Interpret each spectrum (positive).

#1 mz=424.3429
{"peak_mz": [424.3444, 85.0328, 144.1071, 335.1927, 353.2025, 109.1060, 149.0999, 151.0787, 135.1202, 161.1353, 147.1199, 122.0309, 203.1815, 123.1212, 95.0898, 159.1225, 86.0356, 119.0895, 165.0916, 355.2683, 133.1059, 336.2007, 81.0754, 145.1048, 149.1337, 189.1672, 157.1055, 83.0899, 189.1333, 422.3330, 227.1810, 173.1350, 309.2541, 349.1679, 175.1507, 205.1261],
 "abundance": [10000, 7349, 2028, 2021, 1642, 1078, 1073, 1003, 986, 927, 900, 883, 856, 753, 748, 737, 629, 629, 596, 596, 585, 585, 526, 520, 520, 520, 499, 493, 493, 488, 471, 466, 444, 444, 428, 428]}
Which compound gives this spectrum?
Best ion formula, uncertain: C25H46NO4+. Some main peaks are unassigned, so the spectrum may be mixed. tR 6.7 min.

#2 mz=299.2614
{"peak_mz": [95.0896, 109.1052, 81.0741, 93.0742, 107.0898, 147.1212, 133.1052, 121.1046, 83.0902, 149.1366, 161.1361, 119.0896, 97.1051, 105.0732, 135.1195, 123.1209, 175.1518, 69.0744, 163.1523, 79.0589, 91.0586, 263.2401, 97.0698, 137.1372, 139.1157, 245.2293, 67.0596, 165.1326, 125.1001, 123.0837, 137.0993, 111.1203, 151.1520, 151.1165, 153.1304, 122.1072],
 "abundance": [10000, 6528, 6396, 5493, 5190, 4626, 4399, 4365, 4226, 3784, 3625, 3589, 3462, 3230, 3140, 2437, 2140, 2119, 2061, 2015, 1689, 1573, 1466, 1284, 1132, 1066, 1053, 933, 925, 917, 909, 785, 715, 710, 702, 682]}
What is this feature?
Ion formula C18H35O3+; adduct and structure open. A better scan would help confirm this. Some main peaks are unassigned, so the spectrum may be mixed. tR 6.8 min.

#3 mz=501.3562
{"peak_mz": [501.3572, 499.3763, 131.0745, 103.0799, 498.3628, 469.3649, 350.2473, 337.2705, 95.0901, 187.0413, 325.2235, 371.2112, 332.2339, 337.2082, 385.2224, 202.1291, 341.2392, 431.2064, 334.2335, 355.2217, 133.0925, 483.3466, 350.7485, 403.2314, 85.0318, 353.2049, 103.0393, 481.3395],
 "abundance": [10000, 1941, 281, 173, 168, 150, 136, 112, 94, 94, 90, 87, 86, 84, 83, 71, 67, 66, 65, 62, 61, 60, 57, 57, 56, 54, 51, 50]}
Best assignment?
Best ion formula, uncertain: C29H50NaO5+. This ion alone may not settle the call. tR 6.8 min.

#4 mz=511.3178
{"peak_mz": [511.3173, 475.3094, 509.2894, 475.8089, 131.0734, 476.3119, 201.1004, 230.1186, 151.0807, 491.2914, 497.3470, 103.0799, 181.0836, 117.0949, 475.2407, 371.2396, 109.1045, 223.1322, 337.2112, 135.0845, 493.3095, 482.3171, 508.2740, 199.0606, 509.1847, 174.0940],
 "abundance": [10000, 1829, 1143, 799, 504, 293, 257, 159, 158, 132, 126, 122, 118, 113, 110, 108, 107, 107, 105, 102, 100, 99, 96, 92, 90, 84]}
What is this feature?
Best ion formula, uncertain: C26H49NaO6P+. This ion alone may not settle the call. tR 6.8 min.

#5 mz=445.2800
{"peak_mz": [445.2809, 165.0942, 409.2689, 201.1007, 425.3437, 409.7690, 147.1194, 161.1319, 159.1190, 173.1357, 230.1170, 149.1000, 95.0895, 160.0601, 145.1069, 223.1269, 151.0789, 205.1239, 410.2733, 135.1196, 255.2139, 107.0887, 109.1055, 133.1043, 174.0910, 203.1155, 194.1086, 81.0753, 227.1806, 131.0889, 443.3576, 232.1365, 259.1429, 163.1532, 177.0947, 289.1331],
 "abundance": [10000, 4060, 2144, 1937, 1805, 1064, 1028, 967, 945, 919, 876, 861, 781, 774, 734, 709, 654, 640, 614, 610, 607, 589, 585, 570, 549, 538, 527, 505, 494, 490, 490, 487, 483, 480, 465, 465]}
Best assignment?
Formula: undetermined. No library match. tR 6.8 min.

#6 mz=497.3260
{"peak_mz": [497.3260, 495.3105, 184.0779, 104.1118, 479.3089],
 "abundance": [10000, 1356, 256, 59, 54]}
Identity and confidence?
Best ion formula, uncertain: C29H46NaO5+. A better scan would help confirm this. tR 6.9 min.

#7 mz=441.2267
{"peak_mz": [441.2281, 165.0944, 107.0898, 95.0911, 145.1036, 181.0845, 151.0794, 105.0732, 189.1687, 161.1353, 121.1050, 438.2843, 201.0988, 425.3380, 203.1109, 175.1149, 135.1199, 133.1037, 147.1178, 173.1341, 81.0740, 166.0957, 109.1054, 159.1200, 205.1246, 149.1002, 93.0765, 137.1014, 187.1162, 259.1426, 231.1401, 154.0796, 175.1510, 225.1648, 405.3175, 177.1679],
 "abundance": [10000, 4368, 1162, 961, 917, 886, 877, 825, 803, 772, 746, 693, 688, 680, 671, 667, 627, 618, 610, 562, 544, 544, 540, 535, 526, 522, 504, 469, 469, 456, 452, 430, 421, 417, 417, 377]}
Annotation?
Ion formula C24H34NaO6+; adduct and structure open. A better scan would help confirm this. tR 6.9 min.

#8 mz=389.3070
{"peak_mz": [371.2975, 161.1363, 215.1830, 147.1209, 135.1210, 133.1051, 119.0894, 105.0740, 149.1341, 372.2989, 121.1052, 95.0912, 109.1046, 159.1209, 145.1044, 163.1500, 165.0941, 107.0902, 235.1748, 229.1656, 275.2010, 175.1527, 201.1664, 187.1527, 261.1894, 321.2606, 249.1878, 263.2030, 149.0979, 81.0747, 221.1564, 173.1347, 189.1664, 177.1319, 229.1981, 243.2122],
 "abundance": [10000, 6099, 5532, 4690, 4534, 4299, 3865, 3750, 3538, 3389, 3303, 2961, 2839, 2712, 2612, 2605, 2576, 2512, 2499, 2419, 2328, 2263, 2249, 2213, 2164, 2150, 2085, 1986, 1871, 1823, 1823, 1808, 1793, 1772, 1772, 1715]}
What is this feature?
Ion formula C25H41O3+; adduct and structure open. A better scan would help confirm this. Some main peaks are unassigned, so the spectrum may be mixed. tR 7.0 min.

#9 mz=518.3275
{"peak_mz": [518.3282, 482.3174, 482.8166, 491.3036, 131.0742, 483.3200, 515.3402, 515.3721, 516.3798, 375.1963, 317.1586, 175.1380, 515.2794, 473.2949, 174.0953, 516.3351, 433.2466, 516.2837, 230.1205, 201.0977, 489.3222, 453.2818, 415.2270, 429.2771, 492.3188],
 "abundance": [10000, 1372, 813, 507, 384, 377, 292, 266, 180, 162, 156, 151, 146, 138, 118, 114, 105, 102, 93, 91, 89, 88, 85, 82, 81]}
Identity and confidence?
Best ion formula, uncertain: C26H49NO7P+. A better scan would help confirm this. tR 7.0 min.

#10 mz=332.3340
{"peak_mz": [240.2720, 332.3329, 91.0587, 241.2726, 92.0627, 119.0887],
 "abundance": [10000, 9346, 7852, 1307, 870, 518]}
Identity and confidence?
[M]+ of C23H42N; probably Benzyl-dimethyl-tetradecylammonium, CCCCCCCCCCCCCC[N+](C)(C)Cc1ccccc1 or a near isomer. Likely class: Benzene and substituted derivatives. A better scan would help confirm this. (p = 0.88). tR 7.1 min.
Structure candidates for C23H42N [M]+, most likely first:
- Benzyl-dimethyl-tetradecylammonium, CCCCCCCCCCCCCC[N+](C)(C)Cc1ccccc1, p=88%
- none of these, p=12%
Peak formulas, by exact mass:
- 332.3329 precursor
- 240.2720 C16H34N+ (C7H8 lost)

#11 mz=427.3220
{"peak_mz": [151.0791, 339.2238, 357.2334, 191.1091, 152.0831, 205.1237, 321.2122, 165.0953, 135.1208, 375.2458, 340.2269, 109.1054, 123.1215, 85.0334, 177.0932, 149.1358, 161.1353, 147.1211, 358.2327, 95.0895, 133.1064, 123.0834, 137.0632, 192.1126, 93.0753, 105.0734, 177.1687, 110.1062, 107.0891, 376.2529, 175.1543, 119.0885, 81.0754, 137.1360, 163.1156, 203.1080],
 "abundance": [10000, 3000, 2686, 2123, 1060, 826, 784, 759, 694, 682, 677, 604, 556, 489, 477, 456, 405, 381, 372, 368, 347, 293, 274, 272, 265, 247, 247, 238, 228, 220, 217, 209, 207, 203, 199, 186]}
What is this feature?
Best ion formula, uncertain: C28H43O3+. Some main peaks are unassigned, so the spectrum may be mixed. tR 7.2 min.

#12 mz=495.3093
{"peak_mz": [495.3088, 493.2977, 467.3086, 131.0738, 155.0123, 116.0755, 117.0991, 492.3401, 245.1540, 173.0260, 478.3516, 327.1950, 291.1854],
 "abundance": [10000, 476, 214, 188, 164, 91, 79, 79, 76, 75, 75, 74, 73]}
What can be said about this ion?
Ion formula C24H48O8P+; adduct and structure open. A better scan would help confirm this. tR 7.3 min.

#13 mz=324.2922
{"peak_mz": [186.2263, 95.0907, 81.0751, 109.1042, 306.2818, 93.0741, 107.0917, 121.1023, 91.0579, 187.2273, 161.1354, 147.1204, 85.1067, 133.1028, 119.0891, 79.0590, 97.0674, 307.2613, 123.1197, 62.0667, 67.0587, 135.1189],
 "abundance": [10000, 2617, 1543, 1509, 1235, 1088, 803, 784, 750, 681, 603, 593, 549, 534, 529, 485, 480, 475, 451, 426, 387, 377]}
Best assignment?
Ion formula C20H38NO2+; adduct and structure open. Some main peaks are unassigned, so the spectrum may be mixed. tR 7.4 min.

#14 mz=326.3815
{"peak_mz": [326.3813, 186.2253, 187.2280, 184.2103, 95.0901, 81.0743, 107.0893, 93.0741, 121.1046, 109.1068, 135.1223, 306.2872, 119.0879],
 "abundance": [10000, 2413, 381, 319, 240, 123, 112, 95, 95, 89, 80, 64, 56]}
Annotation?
Best ion formula, uncertain: C22H48N+. A better scan would help confirm this. tR 7.4 min.

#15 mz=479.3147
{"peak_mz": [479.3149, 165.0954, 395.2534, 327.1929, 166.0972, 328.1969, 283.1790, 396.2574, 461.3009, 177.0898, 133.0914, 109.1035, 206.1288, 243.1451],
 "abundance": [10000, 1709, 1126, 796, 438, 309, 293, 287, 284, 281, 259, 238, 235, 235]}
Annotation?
Best ion formula, uncertain: C29H44NaO4+. A better scan would help confirm this. tR 7.6 min.

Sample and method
Source: Mus musculus
Acquired on: impact
Health: Chagas disease (infected)
Treatment: Trypanosoma cruzi infection (CL+Luc)
Latitude and longitude as deposited: 32.84 N, 117.26 W
Time: day 14 post-infection
Material: feces
Infection phase: post
Method: LC-MS C18 positive ESI, maXis Impact
Extract: 50% methanol
MassIVE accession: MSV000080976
